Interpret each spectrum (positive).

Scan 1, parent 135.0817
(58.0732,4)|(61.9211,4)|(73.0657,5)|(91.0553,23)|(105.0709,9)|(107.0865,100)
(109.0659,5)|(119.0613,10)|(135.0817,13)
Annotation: Ion C9H11O+, likely [M+H]+ of C9H10O; structure open. A better scan would help confirm this. RT 406 s.
Candidates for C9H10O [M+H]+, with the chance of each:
3,4-Dimethylbenzaldehyde, Cc1ccc(C=O)cc1C, p=12%
2,4-Dimethylbenzaldehyde, Cc1ccc(C=O)c(C)c1, p=6%
3,5-Dimethylbenzaldehyde, Cc1cc(C)cc(C=O)c1, p=4%
something else, p=78%
Fragment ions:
m/z 135.0817 precursor
m/z 109.0659 C7H9O+ (loss of C2H2)
m/z 107.0865 C8H11+ (loss of CO)
m/z 105.0709 C8H9+ (loss of CH2O)
m/z 91.0553 C7H7+ (loss of C2H4O)

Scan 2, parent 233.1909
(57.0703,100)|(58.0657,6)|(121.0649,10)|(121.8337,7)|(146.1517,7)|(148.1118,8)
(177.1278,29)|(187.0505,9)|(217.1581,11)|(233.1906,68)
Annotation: Ion C16H25O+, likely [M+H]+ of C16H24O; structure open. RT 490 s.
Candidates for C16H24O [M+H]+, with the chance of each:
1-(3,5-ditert-butylphenyl)ethanone, CC(=O)c1cc(C(C)(C)C)cc(C(C)(C)C)c1, p=10%
2,6-ditert-butyl-4-ethenylphenol, C=Cc1cc(C(C)(C)C)c(O)c(C(C)(C)C)c1, p=8%
something else, p=82%
Fragment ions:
m/z 233.1906 precursor
m/z 217.1581 C15H21O+ (loss of CH4)
m/z 177.1278 C12H17O+ (loss of C4H8)
m/z 121.0649 C8H9O+
m/z 57.0703 C4H9+

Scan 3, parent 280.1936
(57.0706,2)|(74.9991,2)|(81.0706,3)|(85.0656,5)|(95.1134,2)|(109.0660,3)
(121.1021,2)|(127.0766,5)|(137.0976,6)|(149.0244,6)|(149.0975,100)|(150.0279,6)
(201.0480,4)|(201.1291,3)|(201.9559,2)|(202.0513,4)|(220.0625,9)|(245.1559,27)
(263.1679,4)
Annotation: Mass differences fit H2O + NH3 to 245.1559. Formula candidates: C16H26NO3+ (67% of fragment height). Assuming C16H26NO3+: peaks explained: 245.1559 C16H21O2+, 149.0975 C10H13O+, 149.0244 C8H5O3+, 137.0976 C9H13O+, 127.0766 C7H11O2+, 85.0656 C5H9O+. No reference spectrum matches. RT 374 s.

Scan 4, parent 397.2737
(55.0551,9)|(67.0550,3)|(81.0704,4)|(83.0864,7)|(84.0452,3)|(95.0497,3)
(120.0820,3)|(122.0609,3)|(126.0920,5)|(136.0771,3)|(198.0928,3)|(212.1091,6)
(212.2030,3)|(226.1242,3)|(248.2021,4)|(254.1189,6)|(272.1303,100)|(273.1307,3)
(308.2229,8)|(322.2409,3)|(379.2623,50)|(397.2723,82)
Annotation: Mass differences fit H2O to 379.2623. Fragments with one fitting formula: 83.0864 C6H11+, 55.0551 C4H7+. Formula candidates: C21H37N2O5+ (74% of fragment height). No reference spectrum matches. RT 345 s.

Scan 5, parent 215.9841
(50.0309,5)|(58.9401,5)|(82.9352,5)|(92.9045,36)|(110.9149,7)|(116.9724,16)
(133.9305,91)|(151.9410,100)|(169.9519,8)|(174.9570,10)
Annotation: Likely inorganic or metal-containing ion. RT 499 s.

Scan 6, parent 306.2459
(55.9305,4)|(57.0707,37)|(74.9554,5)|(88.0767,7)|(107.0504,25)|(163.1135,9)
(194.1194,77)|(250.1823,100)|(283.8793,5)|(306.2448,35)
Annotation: Best ion formula, uncertain: C16H36NO2S+. RT 433 s.
Fragment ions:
m/z 306.2448 precursor
m/z 250.1823 C12H28NO2S+ (loss of C4H8)
m/z 194.1194 C8H20NO2S+
m/z 88.0767 C4H10NO+
m/z 57.0707 C4H9+

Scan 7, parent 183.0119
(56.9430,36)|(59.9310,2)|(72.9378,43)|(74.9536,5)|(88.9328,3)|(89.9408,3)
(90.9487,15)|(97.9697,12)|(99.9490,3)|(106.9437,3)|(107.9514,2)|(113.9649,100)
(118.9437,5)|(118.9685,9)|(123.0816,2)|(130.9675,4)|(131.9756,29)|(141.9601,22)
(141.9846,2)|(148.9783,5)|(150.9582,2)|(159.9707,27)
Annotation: Likely inorganic or metal-containing ion. RT 468 s.

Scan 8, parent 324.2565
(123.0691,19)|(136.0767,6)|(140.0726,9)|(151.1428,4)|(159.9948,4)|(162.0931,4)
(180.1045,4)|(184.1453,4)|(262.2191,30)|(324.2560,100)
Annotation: Fragments with one fitting formula: 140.0726 C7H10NO2+. Formula candidates: C19H34NO3+ (77% of fragment height). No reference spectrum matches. RT 365 s.

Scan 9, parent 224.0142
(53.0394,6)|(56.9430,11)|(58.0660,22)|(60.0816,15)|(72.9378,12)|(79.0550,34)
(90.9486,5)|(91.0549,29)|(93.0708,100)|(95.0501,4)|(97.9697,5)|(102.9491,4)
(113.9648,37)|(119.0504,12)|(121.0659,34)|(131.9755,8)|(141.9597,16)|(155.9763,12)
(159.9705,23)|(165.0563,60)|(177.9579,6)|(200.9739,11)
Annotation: Fragments with one fitting formula: 53.0394 C4H5+. No formula scored well. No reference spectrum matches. RT 399 s.

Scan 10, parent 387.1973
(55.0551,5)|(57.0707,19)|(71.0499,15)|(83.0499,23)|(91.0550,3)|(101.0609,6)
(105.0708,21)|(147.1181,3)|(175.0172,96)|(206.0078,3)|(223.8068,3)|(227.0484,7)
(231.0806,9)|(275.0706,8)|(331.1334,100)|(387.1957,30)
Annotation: Mass differences fit C4H8 to 331.1334. Formula candidates: C26H27O3+ (94% of fragment height). Assuming C26H27O3+: fragments: 331.1334 C22H19O3+, 275.0706 C18H11O3+, 231.0806 C17H11O+, 105.0708 C8H9+, 101.0609 C5H9O2+, 83.0499 C5H7O+, 71.0499 C4H7O+, 57.0707 C4H9+, 55.0551 C4H7+. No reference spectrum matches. RT 406 s.

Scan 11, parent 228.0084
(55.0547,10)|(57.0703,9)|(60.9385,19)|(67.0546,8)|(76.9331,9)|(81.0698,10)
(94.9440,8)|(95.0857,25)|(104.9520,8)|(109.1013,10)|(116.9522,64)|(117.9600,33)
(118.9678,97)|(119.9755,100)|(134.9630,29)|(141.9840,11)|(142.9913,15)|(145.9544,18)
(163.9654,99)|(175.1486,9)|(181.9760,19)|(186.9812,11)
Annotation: Likely inorganic or metal-containing ion. RT 495 s.

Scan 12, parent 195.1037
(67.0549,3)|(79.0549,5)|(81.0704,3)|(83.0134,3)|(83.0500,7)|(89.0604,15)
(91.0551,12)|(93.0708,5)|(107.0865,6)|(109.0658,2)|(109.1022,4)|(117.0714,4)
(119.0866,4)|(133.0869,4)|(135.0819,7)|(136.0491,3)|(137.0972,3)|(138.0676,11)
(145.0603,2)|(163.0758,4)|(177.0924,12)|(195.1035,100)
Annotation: Best ion formula, uncertain: C11H15O3+. RT 350 s.
Fragment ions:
m/z 195.1035 precursor
m/z 177.0924 C11H13O2+ (loss of H2O)
m/z 163.0758 C10H11O2+ (loss of CH4O)
m/z 137.0972 C9H13O+ (loss of C2H2O2)
m/z 135.0819 C9H11O+ (loss of C2H4O2)
m/z 119.0866 C9H11+ (loss of C2H4O3)
m/z 117.0714 C9H9+ (loss of C2H6O3)
m/z 109.1022 C8H13+ (loss of C3H2O3)
m/z 109.0658 C7H9O+ (loss of C4H6O2)
m/z 107.0865 C8H11+ (loss of C3H4O3)
m/z 93.0708 C7H9+
m/z 91.0551 C7H7+
m/z 83.0500 C5H7O+
m/z 83.0134 C4H3O2+
m/z 81.0704 C6H9+
m/z 79.0549 C6H7+
m/z 67.0549 C5H7+

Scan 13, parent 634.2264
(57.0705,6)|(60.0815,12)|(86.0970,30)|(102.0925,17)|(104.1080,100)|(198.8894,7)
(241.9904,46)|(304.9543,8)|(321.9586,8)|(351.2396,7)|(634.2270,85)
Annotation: Fragments with one fitting formula: 104.1080 C5H14NO+, 86.0970 C5H12N+, 60.0815 C3H10N+, 57.0705 C4H9+. Formula candidates: C32H37NNaO11+ (94% of fragment height). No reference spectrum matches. RT 463 s.

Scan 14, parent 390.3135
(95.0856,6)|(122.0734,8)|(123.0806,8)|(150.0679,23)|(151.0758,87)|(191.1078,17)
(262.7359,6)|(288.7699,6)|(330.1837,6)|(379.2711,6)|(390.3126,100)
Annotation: Formula candidates: C23H40N3O2+ (73% of fragment height). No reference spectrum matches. RT 515 s.

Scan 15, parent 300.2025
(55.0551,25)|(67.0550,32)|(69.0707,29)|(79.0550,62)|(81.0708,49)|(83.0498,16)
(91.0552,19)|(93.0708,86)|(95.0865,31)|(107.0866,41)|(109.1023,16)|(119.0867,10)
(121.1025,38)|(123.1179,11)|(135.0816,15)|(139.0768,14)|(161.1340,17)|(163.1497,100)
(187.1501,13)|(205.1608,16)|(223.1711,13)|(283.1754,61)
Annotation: Best ion formula, uncertain: C16H30NO2S+. A better scan would help confirm this. RT 352 s.
Fragment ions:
m/z 283.1754 C16H27O2S+ (loss of NH3)
m/z 223.1711 C14H23O2+ (loss of C2H7NS)
m/z 163.1497 C12H19+
m/z 161.1340 C12H17+
m/z 139.0768 C8H11O2+
m/z 135.0816 C9H11O+
m/z 123.1179 C9H15+
m/z 121.1025 C9H13+
m/z 119.0867 C9H11+
m/z 109.1023 C8H13+
m/z 107.0866 C8H11+
m/z 95.0865 C7H11+
m/z 93.0708 C7H9+
m/z 91.0552 C7H7+
m/z 83.0498 C5H7O+
m/z 81.0708 C6H9+
m/z 79.0550 C6H7+
m/z 69.0707 C5H9+
m/z 67.0550 C5H7+
m/z 55.0551 C4H7+

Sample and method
Sample origin: Mus musculus
Instrument: Q Exactive
Study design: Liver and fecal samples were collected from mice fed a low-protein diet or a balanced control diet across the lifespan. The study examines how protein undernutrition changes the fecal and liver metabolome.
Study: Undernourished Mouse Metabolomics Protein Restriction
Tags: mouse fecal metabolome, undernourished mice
